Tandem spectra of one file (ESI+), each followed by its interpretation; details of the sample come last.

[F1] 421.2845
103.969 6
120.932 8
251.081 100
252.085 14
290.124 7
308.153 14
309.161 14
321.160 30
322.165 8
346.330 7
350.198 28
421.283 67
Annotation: Ranked ion formulas (unconfirmed): C27H37N2O2+, score 0.42. It comes off at 9.4 min.

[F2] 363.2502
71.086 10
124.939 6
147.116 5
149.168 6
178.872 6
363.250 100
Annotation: Tentative composition C20H36NaO4+. It comes off at 7.0 min.

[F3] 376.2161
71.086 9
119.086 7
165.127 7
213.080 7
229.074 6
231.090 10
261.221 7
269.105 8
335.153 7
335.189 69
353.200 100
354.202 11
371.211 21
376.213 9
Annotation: Low-mass fragments fit 119.086 C9H11+. It comes off at 6.9 min.

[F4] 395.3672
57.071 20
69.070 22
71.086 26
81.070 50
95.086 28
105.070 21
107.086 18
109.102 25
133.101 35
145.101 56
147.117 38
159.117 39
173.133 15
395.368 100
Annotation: C29H47+; most likely C29H50O2 as [M+H-2H2O]+. No structure assigned. Estimated probability 0.84. It comes off at 7.5 min.

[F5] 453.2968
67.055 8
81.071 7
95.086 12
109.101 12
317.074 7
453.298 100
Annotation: Tentative composition C27H42NaO4+. This ion alone may not settle the call. Estimated probability 0.63. It comes off at 7.0 min.

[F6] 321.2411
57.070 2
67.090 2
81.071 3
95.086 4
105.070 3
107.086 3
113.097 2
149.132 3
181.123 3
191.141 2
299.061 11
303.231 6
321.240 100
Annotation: Precursor loses H2O to 303.231. Tentative composition C18H34NaO3+. The call may need more than this one scan. Estimated probability 0.60. It comes off at 6.8 min.
Candidates for C18H34O3 [M+Na]+, with the chance of each: FA 18:1+1O, CCCCCCCCC1OC1CCCCCCCC(=O)O (0.23); something else (0.77)

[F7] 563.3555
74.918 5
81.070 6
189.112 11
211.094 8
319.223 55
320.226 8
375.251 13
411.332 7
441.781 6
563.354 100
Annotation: Tentative composition C30H52NaO8+. A better scan would help confirm this. It comes off at 7.4 min.

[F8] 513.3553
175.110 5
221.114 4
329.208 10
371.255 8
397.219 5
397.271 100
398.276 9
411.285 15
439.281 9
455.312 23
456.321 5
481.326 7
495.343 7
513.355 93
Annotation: Tentative composition C30H50NaO5+. Estimated probability 0.60. It comes off at 7.4 min.

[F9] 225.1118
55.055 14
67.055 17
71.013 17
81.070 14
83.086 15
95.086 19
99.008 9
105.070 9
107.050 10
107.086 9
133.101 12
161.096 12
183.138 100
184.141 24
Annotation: Precursor loses CH2O2 + H2O to 161.096. Tentative composition C12H17O4+. Some main peaks are unassigned, so the spectrum may be mixed. It comes off at 6.8 min.

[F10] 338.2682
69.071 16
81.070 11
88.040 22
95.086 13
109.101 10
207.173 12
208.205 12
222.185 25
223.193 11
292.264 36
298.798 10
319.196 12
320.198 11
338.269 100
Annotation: Precursor loses CH2O2 to 292.264. Tentative composition C20H36NO3+. Estimated probability 0.85. It comes off at 6.6 min.

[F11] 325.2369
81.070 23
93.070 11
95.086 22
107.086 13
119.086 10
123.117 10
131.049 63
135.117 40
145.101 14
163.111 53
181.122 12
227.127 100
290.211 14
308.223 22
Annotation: Tentative composition C19H33O4+. Estimated probability 0.80. It comes off at 7.2 min.

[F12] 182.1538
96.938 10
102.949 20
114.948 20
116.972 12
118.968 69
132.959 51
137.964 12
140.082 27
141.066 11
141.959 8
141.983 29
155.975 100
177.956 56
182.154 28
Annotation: No confident match or formula. It comes off at 11.8 min.

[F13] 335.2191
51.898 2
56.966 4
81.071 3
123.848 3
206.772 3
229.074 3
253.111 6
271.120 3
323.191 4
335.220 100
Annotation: Tentative composition C18H32NaO4+. This ion alone may not settle the call. It comes off at 6.9 min.

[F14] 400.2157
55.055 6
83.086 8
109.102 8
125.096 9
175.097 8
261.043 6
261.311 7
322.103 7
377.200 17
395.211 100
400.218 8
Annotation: Low-mass fragments fit 125.096 C8H13O+, 109.102 C8H13+, 83.086 C6H11+. It comes off at 7.5 min.

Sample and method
Instrument: Q Exactive
Study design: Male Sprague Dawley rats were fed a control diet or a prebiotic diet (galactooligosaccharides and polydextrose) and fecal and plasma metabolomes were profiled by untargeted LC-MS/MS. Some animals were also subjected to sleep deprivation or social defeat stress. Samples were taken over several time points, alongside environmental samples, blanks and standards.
Run type: blank
Method: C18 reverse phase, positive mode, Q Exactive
Study: ONR Primary - Stool and Plasma
